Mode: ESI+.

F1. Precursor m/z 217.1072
strong (>30%): 69.070 [C5H9+] 85.029 [C4H5O2+] 217.107 [C10H17O5+ precursor]
medium (5-30%): 103.039 [C4H7O3+] 128.951 131.034 [C5H7O4+ (loss of C5H10O)] 176.972
weak (<5%): 113.023 [C5H5O3+] 177.967
C10H17O5+; most likely C10H16O5 as [M+H]+. No structure assigned. (p = 0.72). Eluted at 124 s.

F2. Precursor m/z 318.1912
strong (>30%): 85.028 [C4H5O2+] 157.086 [C8H13O3+] 175.097 [C8H15O4+] 318.191 [C15H28NO6+ precursor]
medium (5-30%): 60.081 [C3H10N+] 83.086 [C6H11+] 111.081 [C7H11O+] 139.076 [C8H11O2+] 176.100 259.118 [C12H19O6+ (loss of C3H9N)]
weak (<5%): 129.091 [C7H13O2+] 144.102 [C7H14NO2+] 158.089 241.107 [C12H17O5+ (loss of C3H11NO)] 260.121
A weak lead: CAR 8:1;O2, C15H27NO6, [M+H]+. (p = 0.52). Eluted at 135 s.

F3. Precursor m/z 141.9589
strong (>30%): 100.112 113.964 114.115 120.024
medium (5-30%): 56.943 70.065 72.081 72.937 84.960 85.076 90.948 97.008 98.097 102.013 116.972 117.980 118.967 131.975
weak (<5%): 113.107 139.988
Likely inorganic or metal-containing ion. (p = 0.80). Eluted at 131 s.

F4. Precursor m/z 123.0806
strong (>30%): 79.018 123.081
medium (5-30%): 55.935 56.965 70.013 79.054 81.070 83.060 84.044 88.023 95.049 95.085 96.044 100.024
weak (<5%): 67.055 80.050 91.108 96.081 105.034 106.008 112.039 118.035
C8H11O+; most likely C8H10O as [M+H]+. No structure assigned. Eluted at 121 s.

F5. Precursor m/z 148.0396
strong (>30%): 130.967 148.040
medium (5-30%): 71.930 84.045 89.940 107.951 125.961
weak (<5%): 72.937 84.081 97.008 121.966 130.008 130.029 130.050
Tentative composition C8H6NO2+. This spectrum alone may not be enough to confirm it. Some main peaks are unassigned, so the spectrum may be mixed. Eluted at 127 s.

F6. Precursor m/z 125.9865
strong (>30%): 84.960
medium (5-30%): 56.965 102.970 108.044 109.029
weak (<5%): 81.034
Probably not a sample metabolite as such: calcium adduct ion, CaC3H4NO2+. (p = 0.65). Eluted at 129 s.

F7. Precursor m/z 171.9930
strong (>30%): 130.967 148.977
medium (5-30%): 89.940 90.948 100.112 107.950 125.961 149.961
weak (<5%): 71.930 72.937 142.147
Likely inorganic or metal-containing ion. (p = 0.80). Eluted at 120 s.

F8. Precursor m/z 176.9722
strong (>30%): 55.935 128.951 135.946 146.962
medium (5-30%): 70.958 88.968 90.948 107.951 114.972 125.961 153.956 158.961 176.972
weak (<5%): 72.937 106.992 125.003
Likely inorganic or metal-containing ion. (p = 0.80). Eluted at 124 s.

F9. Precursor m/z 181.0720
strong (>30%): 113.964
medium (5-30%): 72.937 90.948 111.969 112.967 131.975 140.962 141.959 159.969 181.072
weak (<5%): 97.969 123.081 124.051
Tentative composition C7H9N4O2+. Some main peaks are unassigned, so the spectrum may be mixed. Eluted at 132 s.

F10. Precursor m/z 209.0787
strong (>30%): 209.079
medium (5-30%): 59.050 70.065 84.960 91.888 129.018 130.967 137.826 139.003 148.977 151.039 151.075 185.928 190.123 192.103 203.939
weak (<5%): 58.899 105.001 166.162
Low-mass fragments fit 151.039 C8H7O3+, 129.018 C5H5O4+, 70.065 C4H8N+, 59.050 C3H7O+. Formula: undetermined. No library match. Eluted at 129 s.

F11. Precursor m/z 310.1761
strong (>30%): 130.050 [C5H8NO3+]
medium (5-30%): 84.044 [C4H6NO+] 91.054 [C7H7+] 129.066 [C5H9N2O2+] 131.053 136.076 [C8H10NO+] 147.077 [C5H11N2O3+] 248.092 265.118 [C13H17N2O4+ (loss of C2H7N)]
Tentative composition C15H24N3O4+. (p = 0.89). Eluted at 116 s.

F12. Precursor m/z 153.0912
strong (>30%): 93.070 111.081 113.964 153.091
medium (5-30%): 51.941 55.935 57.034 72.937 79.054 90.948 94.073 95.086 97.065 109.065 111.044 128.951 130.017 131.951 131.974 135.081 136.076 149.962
Composition C9H13O2+; not identified further. Eluted at 126 s.

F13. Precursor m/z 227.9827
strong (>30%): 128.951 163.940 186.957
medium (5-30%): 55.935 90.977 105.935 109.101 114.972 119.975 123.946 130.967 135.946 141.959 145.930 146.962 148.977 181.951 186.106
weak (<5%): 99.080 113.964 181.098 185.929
Likely inorganic or metal-containing ion. (p = 0.80). Eluted at 124 s.

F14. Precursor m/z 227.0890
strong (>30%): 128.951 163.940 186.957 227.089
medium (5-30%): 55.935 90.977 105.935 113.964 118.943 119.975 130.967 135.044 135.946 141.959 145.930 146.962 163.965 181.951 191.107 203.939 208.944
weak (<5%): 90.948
Likely inorganic or metal-containing ion. (p = 0.80). Eluted at 134 s.

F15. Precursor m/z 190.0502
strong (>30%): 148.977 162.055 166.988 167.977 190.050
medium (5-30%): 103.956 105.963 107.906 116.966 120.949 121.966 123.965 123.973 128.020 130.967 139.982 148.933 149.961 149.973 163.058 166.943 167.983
[M+H]+ of C10H7NO3; best candidate, uncertain: Kynurenic acid, O=C(O)c1cc(=O)c2ccccc2[nH]1. Eluted at 133 s.

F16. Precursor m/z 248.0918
strong (>30%): 84.045 [C4H6NO+] 130.050 [C5H8NO3+]
medium (5-30%): 85.048 91.054 [C7H7+] 102.055 [C4H8NO2+] 124.087 136.076 [C8H10NO+] 208.944 226.954
weak (<5%): 135.080 [C9H11O+] 137.079 163.075 [C10H11O2+ (loss of C3H3NO2)]
Tentatively N-Phenylacetylglutamic acid, O=C(O)CCC(NC(=O)Cc1ccccc1)C(=O)O or a related isomer (C13H15NO5, [M+H-H2O]+). (p = 0.60). Eluted at 118 s.
Chance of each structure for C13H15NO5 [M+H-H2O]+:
0.43 N-Phenylacetylglutamic acid, O=C(O)CCC(NC(=O)Cc1ccccc1)C(=O)O
0.57 none of these

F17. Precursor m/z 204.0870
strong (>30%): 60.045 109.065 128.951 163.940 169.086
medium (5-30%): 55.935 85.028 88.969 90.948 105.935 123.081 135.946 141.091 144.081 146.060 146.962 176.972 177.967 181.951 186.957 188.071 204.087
Composition C8H14NO5+; not identified further. This scan alone may not settle the call. Some main peaks are unassigned, so the spectrum may be mixed. Eluted at 116 s.

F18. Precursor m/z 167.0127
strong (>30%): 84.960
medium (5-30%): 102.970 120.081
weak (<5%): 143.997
Likely inorganic or metal-containing ion. (p = 0.80). Eluted at 122 s.

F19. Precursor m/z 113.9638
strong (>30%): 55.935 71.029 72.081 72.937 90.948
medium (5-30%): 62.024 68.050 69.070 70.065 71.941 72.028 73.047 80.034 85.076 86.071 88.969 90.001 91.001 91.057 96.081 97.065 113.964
Probably not a sample metabolite as such: iron adduct ion, FeC2H4NO+. (p = 0.97). Eluted at 128 s.

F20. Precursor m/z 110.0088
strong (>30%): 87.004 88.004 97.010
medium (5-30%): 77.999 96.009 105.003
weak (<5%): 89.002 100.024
Probably not a sample metabolite as such: magnesium adduct ion, MgC3H4NO2+. This scan alone may not settle the call. (p = 0.92). Eluted at 117 s.

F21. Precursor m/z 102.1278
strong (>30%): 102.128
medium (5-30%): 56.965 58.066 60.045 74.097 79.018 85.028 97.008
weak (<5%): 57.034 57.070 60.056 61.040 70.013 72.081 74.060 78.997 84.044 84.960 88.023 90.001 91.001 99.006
C6H16N+; most likely C6H15N as [M+H]+. No structure assigned. Eluted at 117 s.

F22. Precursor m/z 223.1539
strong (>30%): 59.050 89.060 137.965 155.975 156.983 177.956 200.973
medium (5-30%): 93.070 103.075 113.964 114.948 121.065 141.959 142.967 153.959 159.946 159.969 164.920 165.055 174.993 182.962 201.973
C10H23O5+; most likely C10H22O5 as [M+H]+. No structure assigned. Some main peaks are unassigned, so the spectrum may be mixed. Eluted at 118 s.

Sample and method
Source: Homo sapiens
Mass spectrometer: Q Exactive
Study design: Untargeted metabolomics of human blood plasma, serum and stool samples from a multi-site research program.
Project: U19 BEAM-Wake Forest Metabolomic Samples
